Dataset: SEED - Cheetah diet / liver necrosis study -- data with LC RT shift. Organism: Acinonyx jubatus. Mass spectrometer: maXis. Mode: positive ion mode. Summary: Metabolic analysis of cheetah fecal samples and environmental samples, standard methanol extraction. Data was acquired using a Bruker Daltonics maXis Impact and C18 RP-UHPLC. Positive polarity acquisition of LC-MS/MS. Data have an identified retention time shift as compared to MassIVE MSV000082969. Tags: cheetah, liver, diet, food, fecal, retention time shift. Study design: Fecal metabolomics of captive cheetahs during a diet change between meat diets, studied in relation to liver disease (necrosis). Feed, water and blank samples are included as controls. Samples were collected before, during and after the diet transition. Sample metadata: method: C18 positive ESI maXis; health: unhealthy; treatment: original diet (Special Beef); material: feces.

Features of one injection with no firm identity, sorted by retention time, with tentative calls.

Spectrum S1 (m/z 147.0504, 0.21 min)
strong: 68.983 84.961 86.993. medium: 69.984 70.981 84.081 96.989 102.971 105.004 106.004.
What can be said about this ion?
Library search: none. No confident formula. Precursor loses C3H6 to 105.004.

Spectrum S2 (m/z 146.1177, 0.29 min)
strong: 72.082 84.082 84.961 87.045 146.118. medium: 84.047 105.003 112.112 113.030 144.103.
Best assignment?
Composition C7H16NO2+; not identified further. This scan alone may not settle the call. Confidence 0.98.
Annotated peaks: 84.082 C5H10N+ (C2H6O2 lost); 87.045 C4H7O2+ (C3H9N lost); 146.118 C7H16NO2+ (precursor)

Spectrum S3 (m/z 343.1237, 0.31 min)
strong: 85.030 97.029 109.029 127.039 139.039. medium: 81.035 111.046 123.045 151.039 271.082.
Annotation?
Likely formula C12H22O11 ([M+H]+, ion C12H23O11+). This scan alone may not settle the call. Confidence 0.87.
Annotated peaks: 97.029 C5H5O2+; 109.029 C6H5O2+; 123.045 C7H7O2+; 127.039 C6H7O3+; 139.039 C7H7O3+; 151.039 C8H7O3+; 271.082 C12H15O7+ (H8O4 lost)
Candidates for C12H22O11 [M+H]+, with the chance of each: 9% O=C(C(O)C(O)C(O)C(O)CO)C1OC(CO)C(O)C(O)C1O; 5% O=CC(OC(C=O)C(O)C(O)C(O)CO)C(O)C(O)C(O)CO; 3% OCC1OC(C2(O)OC(CO)C(O)C(O)C2O)C(O)C(O)C1O; 83% none of these
